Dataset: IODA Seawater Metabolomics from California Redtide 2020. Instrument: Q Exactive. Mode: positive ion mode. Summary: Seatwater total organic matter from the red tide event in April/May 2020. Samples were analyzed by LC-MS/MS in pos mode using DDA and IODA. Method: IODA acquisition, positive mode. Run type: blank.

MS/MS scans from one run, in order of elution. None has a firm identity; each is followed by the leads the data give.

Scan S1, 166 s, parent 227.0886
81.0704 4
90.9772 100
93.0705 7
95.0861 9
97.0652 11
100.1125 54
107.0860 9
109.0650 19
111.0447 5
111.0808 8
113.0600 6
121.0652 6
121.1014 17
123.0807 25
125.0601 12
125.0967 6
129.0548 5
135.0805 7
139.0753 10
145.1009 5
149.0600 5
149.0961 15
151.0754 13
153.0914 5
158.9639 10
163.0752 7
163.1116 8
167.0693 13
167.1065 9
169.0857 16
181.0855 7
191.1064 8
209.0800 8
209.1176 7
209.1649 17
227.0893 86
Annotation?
Best ion formula, uncertain: C9H16NaO5+. The call may need more than this one scan.

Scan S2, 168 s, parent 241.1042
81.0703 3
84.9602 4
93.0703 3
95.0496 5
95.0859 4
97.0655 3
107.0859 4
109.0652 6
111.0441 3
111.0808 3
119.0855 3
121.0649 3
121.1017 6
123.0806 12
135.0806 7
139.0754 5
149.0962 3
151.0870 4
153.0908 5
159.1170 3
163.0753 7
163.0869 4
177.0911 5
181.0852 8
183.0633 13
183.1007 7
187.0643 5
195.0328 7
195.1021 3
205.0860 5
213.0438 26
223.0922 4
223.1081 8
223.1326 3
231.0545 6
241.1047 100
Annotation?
Best ion formula, uncertain: C10H18NaO5+. The call may need more than this one scan.

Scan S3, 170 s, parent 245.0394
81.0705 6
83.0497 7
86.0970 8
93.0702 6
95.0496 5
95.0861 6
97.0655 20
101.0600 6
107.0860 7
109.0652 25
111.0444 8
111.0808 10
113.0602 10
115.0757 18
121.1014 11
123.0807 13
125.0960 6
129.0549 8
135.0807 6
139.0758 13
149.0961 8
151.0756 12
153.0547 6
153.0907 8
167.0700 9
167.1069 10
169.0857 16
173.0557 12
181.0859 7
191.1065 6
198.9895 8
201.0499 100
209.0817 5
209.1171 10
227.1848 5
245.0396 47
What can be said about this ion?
Candidate ion formulas, none certain: C11H14ClO2S+ (66% of fragment height). Precursor loses CO2 to 201.0499. Small ions: 173.0557 C6H9N2O4+.

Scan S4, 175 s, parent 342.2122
86.0971 7
87.0447 49 C4H7O2+
89.0602 61 C4H9O2+
103.0394 100 C4H7O3+
103.0756 9 C5H11O2+
131.0707 29 C6H11O3+
133.0862 29 C6H13O3+
147.0657 13 C6H11O4+ (loss of C8H21NO4)
163.0967 10 C7H15O4+ (loss of C7H17NO4)
168.1713 4
175.0968 17 C8H15O4+ (loss of C6H17NO4)
177.1120 21 C8H17O4+ (loss of C6H15NO4)
191.0914 9
195.1236 5 C8H19O5+ (loss of C6H13NO3)
207.1237 5 C9H19O5+ (loss of C5H13NO3)
235.1170 5
251.1491 18 C11H23O6+ (loss of C3H9NO2)
255.0552 5
269.1601 15 C11H25O7+ (loss of C3H7NO)
279.1447 17 C12H23O7+ (loss of C2H9NO)
280.2483 4
289.1047 5
297.1545 86 C12H25O8+ (loss of C2H7N)
297.1857 8
342.2076 18
What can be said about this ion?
Tentatively CCOC(=O)COCCOCCOCCOCCOCCO or a related isomer (C14H28O8, [M+NH4]+).
Possible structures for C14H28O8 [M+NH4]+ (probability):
- 0.42 CCOC(=O)COCCOCCOCCOCCOCCO
- 0.58 none of these

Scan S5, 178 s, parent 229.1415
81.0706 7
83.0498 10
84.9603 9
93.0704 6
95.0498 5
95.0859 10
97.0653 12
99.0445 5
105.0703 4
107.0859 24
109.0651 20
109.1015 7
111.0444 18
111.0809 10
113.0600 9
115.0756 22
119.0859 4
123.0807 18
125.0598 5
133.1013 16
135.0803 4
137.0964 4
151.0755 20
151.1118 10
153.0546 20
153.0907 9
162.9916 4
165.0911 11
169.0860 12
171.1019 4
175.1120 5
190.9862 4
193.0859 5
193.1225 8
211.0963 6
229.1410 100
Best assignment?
The ion at 115.0756 would be the monomer if this is a proton-bound dimer.

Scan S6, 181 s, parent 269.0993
211.0941 100 C9H16NaO4+ (loss of C2H2O2)
269.1003 35 C11H18NaO6+ (precursor)
Which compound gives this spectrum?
Best ion formula, uncertain: C11H18NaO6+. The call may need more than this one scan.

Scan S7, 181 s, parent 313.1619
95.0473 4 C4H8NaO+
123.0418 21 C5H8NaO2+ (loss of C9H18O4)
125.0209 4 C4H6NaO3+ (loss of C10H20O3)
137.0582 4 C6H10NaO2+ (loss of C8H16O4)
138.0653 4
155.0679 5 C6H12NaO3+ (loss of C8H14O3)
181.0836 85 C8H14NaO3+ (loss of C6H12O3)
183.0630 27 C7H12NaO4+ (loss of C7H14O2)
195.0990 11 C9H16NaO3+ (loss of C5H10O3)
211.1306 7 C10H20NaO3+ (loss of C4H6O3)
248.8997 4
255.1203 5 C11H20NaO5+ (loss of C3H6O)
281.0999 4
295.1157 6
313.1624 100 C14H26NaO6+ (precursor)
Which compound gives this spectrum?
Likely formula C14H26O6 ([M+Na]+, ion C14H26NaO6+).

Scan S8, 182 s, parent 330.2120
87.0446 100 C4H7O2+
89.0603 13 C4H9O2+
131.0706 11 C6H11O3+ (loss of C7H21NO5)
133.0860 7 C6H13O3+ (loss of C7H19NO5)
163.0966 5 C7H15O4+ (loss of C6H17NO4)
175.0966 24 C8H15O4+ (loss of C5H17NO4)
239.1474 4
263.1488 5 C12H23O6+ (loss of CH9NO2)
Annotation?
Likely formula C13H28O8 ([M+NH4]+, ion C13H32NO8+).
Possible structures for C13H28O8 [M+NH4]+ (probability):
- 0.06 OCCOCCOCCOCCOCCOCC(O)CO
- 0.05 COC(O)COCCOCCOCCOCCOCCO
- 0.89 none of these

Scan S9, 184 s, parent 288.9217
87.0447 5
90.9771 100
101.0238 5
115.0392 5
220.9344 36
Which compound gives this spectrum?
Likely inorganic or metal-containing ion. This scan alone may not settle the call.

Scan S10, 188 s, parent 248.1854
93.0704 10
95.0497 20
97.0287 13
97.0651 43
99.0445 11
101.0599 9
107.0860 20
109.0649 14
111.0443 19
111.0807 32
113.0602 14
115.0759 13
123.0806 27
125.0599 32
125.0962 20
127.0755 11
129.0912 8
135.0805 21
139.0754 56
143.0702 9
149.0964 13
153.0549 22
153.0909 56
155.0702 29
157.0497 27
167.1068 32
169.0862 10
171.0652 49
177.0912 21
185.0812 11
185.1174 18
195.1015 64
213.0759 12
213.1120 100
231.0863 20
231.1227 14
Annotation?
Likely formula C12H22O4 ([M+NH4]+, ion C12H26NO4+).

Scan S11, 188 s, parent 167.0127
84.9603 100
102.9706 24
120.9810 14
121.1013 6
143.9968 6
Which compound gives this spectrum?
Likely inorganic or metal-containing ion.

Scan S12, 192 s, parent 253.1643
89.0603 71 C4H9O2+ (loss of C7H16O4)
103.0758 91 C5H11O2+ (loss of C6H14O4)
107.0857 4 C8H11+ (loss of C3H14O6)
123.0807 6
133.0860 28 C6H13O3+ (loss of C5H12O3)
135.0806 5 C9H11O+ (loss of C2H14O5)
147.1017 17 C7H15O3+ (loss of C4H10O3)
151.0753 4 C9H11O2+ (loss of C2H14O4)
175.1117 4
177.1122 4 C8H17O4+ (loss of C3H8O2)
179.0688 6
193.0846 5
195.0634 8
195.0993 100
235.0953 7
Best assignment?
The ion is C11H25O6+. This scan alone may not settle the call.

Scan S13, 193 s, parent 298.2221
87.0447 30 C4H7O2+
89.0603 50 C4H9O2+
103.0758 15 C5H11O2+ (loss of C8H21NO4)
107.0706 6 C4H11O3+ (loss of C9H21NO3)
133.0861 37 C6H13O3+ (loss of C7H19NO3)
147.1017 7 C7H15O3+ (loss of C6H17NO3)
151.0964 4 C6H15O4+ (loss of C7H17NO2)
177.1126 8
195.1228 100 C8H19O5+ (loss of C5H13NO)
253.1648 30 C11H25O6+ (loss of C2H7N)
257.0699 5
298.2230 6 C13H32NO6+ (precursor)
Best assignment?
Best ion formula, uncertain: C13H32NO6+.

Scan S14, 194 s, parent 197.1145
79.0547 4 C6H7+ (loss of C3H11NaO3)
81.0704 7 C6H9+ (loss of C3H9NaO3)
85.0288 4 C4H5O2+ (loss of C5H13NaO)
91.0545 5 C7H7+ (loss of C2H11NaO3)
93.0704 10 C7H9+ (loss of C2H9NaO3)
95.0497 7 C6H7O+ (loss of C3H11NaO2)
95.0860 36 C7H11+ (loss of C2H7NaO3)
97.0652 31 C6H9O+ (loss of C3H9NaO2)
99.0445 13 C5H7O2+ (loss of C4H11NaO)
101.0602 4 C5H9O2+ (loss of C4H9NaO)
105.0702 6 C8H9+ (loss of CH9NaO3)
107.0858 16 C8H11+ (loss of CH7NaO3)
109.0652 16 C7H9O+ (loss of C2H9NaO2)
109.1015 43 C8H13+ (loss of CH5NaO3)
111.0808 7 C7H11O+ (loss of C2H7NaO2)
113.0600 4 C6H9O2+ (loss of C3H9NaO)
119.0857 15 C9H11+ (loss of H7NaO3)
121.0651 6
123.0806 54
133.1012 22
135.1166 6
137.0599 12
137.0961 77
139.0746 86
151.0754 14
151.1116 7
155.0704 9
161.0961 29
179.0695 5
179.1066 41
180.0877 4
197.1150 100 C9H18NaO3+ (precursor)
What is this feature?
Likely formula C9H18O3 ([M+Na]+, ion C9H18NaO3+).

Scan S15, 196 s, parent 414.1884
86.0970 18 C5H12N+
104.1074 92 C5H14NO+
125.0000 7 C2H6O4P+
184.0733 100 C5H15NO4P+
396.1778 8 C16H31NO8P+ (loss of H2O)
414.1877 23 C16H33NO9P+ (precursor)
Best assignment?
A weak lead: LPC 8:1;O2, C16H32NO9P, [M+H]+.
